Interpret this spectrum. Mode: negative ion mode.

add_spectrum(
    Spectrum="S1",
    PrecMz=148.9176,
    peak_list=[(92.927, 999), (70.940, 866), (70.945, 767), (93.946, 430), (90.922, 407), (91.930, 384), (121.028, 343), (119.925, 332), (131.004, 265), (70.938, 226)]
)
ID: Likely inorganic or metal-containing ion. A better scan would help confirm this. RT = 408 s Energy setting: 21.5.

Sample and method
Organism or sample type: Solanum lycopersicum
Acquired on: Thermo Q Exactive Plus Orbitrap
Method: C30 reversed phase, negative mode
Extract: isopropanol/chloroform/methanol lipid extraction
Strain: Moneymaker
Treatment: hypoxia (48 h waterlogging)
Material: roots
Sample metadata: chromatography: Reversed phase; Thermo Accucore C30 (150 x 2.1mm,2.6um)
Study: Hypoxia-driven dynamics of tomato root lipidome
